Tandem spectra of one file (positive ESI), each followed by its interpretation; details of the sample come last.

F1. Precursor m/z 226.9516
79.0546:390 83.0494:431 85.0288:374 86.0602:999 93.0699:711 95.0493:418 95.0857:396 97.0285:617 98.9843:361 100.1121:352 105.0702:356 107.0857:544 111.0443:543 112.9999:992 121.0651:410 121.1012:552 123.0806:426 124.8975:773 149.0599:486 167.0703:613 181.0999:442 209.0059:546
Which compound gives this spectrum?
Likely salt cluster ion: C3H3O6Na4+. A better scan would help confirm this. Elutes at 38 s.

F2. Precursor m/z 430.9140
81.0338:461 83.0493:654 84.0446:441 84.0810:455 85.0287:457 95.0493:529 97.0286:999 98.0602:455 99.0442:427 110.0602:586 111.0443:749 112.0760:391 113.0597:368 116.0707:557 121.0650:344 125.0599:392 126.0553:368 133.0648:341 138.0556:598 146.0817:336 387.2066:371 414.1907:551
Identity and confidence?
Reads as inorganic or metal-containing ion. A better scan would help confirm this. Elutes at 38 s.

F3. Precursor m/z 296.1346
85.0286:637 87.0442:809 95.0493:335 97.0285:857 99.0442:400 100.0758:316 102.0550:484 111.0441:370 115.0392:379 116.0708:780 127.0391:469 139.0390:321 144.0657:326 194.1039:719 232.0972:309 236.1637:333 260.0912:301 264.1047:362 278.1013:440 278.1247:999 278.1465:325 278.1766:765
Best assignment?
C11H22NO8+; most likely C11H21NO8 as [M+H]+. No structure assigned. A better scan would help confirm this. Elutes at 39 s.
Fragment ions: 85.0286 C4H5O2+; 87.0442 C4H7O2+; 95.0493 C6H7O+; 97.0285 C5H5O2+; 99.0442 C5H7O2+; 100.0758 C5H10NO+; 102.0550 C4H8NO2+; 111.0441 C6H7O2+; 115.0392 C5H7O3+; 116.0708 C5H10NO2+; 127.0391 C6H7O3+; 139.0390 C7H7O3+; 144.0657 C6H10NO3+

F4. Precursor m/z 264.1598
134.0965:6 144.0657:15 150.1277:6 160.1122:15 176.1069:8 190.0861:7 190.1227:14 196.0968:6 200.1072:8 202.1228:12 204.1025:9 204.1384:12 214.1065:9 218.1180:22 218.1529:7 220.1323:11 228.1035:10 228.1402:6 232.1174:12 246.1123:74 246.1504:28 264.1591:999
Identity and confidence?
Composition C15H22NO3+; not identified further. Elutes at 39 s.

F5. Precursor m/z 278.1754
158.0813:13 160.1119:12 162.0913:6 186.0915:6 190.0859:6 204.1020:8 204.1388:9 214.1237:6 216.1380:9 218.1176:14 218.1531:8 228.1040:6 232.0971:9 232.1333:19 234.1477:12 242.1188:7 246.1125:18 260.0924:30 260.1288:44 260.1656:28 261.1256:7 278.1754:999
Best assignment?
Ion formula probably C16H24NO3+. Elutes at 40 s.
Fragment ions: 158.0813 C7H12NO3+; 160.1119 C11H14N+; 162.0913 C10H12NO+; 190.0859 C11H12NO2+ (C5H12O lost); 204.1020 C12H14NO2+ (C4H10O lost); 204.1388 C13H18NO+ (C3H6O2 lost); 214.1237 C14H16NO+ (C2H8O2 lost); 216.1380 C14H18NO+ (C2H6O2 lost); 218.1176 C13H16NO2+ (C3H8O lost); 232.1333 C14H18NO2+ (C2H6O lost); 260.1656 C16H22NO2+ (H2O lost); 278.1754 C16H24NO3+ precursor

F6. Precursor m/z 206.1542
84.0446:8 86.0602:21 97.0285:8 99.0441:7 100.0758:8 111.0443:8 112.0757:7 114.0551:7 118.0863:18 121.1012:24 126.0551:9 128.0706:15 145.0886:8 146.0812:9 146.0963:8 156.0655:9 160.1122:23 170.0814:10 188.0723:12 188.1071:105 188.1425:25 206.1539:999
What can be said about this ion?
Ion formula probably C13H20NO+. Elutes at 41 s.

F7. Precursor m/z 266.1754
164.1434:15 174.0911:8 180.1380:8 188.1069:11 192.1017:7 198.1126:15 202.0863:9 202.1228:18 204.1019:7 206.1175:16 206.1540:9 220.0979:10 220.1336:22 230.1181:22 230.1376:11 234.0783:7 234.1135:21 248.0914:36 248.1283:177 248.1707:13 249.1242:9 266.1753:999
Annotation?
Composition C15H24NO3+; not identified further. A better scan would help confirm this. Elutes at 41 s.

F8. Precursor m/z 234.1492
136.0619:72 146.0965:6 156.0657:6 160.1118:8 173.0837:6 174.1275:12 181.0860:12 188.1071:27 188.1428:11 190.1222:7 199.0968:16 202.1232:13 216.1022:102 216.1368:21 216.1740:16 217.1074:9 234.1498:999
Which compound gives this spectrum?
Composition C14H20NO2+; not identified further. Elutes at 41 s.

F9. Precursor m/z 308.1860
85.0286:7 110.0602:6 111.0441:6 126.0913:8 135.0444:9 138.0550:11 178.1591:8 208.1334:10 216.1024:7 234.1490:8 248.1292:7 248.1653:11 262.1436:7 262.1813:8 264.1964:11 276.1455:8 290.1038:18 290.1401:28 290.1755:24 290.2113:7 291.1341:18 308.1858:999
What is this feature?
Ion formula probably C17H26NO4+. A better scan would help confirm this. Elutes at 42 s.
Fragment ions: 85.0286 C4H5O2+; 110.0602 C6H8NO+; 111.0441 C6H7O2+; 126.0913 C7H12NO+; 135.0444 C8H7O2+; 138.0550 C7H8NO2+; 178.1591 C12H20N+; 208.1334 C12H18NO2+; 234.1490 C14H20NO2+ (C3H6O2 lost); 248.1292 C14H18NO3+ (C3H8O lost); 248.1653 C15H22NO2+ (C2H4O2 lost); 262.1436 C15H20NO3+ (C2H6O lost); 262.1813 C16H24NO2+ (CH2O2 lost); 264.1964 C16H26NO2+ (CO2 lost); 290.1755 C17H24NO3+ (H2O lost); 308.1858 C17H26NO4+ precursor

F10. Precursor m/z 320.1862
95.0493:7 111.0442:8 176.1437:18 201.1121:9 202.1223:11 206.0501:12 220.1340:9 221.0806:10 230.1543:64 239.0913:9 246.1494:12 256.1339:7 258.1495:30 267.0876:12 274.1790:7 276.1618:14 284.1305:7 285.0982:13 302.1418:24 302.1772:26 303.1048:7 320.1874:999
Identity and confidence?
Ion formula probably C18H26NO4+. Elutes at 42 s.
Fragment ions: 95.0493 C6H7O+; 111.0442 C6H7O2+; 176.1437 C12H18N+; 201.1121 C10H17O4+; 202.1223 C13H16NO+; 220.1340 C13H18NO2+; 221.0806 C12H13O4+ (C6H13N lost); 230.1543 C15H20NO+ (C3H6O3 lost); 246.1494 C15H20NO2+ (C3H6O2 lost); 256.1339 C16H18NO2+ (C2H8O2 lost); 258.1495 C16H20NO2+ (C2H6O2 lost); 320.1874 C18H26NO4+ precursor

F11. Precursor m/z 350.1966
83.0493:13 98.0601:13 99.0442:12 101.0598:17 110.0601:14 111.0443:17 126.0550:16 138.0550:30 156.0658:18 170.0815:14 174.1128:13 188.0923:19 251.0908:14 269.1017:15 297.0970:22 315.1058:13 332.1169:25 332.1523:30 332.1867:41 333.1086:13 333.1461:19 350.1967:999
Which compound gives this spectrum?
C19H28NO5+; most likely C19H27NO5 as [M+H]+. No structure assigned. A better scan would help confirm this. Elutes at 43 s.
Fragment ions: 83.0493 C5H7O+; 98.0601 C5H8NO+; 99.0442 C5H7O2+; 101.0598 C5H9O2+; 110.0601 C6H8NO+; 111.0443 C6H7O2+; 126.0550 C6H8NO2+; 138.0550 C7H8NO2+; 156.0658 C7H10NO3+; 170.0815 C8H12NO3+; 174.1128 C8H16NO3+; 188.0923 C8H14NO4+; 251.0908 C13H15O5+ (C6H13N lost); 332.1867 C19H26NO4+ (H2O lost); 350.1967 C19H28NO5+ precursor

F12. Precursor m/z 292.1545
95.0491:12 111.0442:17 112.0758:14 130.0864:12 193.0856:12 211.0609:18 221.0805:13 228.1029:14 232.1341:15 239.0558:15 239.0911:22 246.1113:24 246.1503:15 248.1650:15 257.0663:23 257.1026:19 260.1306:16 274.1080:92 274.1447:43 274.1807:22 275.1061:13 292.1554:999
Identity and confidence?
C16H22NO4+; most likely C16H21NO4 as [M+H]+. No structure assigned. Elutes at 44 s.

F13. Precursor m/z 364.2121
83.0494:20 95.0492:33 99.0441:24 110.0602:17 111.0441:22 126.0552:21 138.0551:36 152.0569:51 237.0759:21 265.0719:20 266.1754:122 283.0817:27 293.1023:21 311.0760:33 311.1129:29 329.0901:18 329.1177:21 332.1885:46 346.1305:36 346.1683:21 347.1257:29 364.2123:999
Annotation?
Fragments with one fitting formula: 138.0551 C7H8NO2+, 126.0552 C6H8NO2+, 111.0441 C6H7O2+, 110.0602 C6H8NO+, 99.0441 C5H7O2+, 95.0492 C6H7O+, 83.0494 C5H7O+. No confident formula. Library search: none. Elutes at 44 s.

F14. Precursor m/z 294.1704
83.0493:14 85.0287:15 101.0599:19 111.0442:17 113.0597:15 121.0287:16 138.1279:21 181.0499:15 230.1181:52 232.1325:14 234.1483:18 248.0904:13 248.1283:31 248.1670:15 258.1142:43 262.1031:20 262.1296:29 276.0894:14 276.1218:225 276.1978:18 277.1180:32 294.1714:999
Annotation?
Composition C16H24NO4+; not identified further. A better scan would help confirm this. Elutes at 45 s.

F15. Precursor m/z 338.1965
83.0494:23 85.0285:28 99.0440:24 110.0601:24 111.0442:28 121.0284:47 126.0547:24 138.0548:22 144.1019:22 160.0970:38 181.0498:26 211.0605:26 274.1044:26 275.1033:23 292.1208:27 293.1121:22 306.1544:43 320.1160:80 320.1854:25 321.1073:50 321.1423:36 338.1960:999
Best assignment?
Ion formula probably C18H28NO5+. A better scan would help confirm this. Elutes at 45 s.
Ranked candidates for C18H27NO5 [M+H]+: Propanidid, CCCOC(=O)Cc1ccc(OCC(=O)N(CC)CC)c(OC)c1: 0.17; not listed: 0.83
Fragment ions: 83.0494 C5H7O+; 85.0285 C4H5O2+; 99.0440 C5H7O2+; 110.0601 C6H8NO+; 111.0442 C6H7O2+; 121.0284 C7H5O2+; 126.0547 C6H8NO2+; 138.0548 C7H8NO2+; 144.1019 C7H14NO2+; 160.0970 C7H14NO3+; 181.0498 C9H9O4+; 211.0605 C10H11O5+; 320.1854 C18H26NO4+ (H2O lost); 338.1960 C18H28NO5+ precursor

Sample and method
Source given for the study: environmental samples
MS platform: Q Exactive
Study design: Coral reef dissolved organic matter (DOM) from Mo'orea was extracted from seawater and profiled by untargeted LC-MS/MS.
Setting: coral reef, Mo'orea
Method: Q Exactive LC-MS/MS, PPL extract
Material: seawater DOM (PPL extract)
Dataset: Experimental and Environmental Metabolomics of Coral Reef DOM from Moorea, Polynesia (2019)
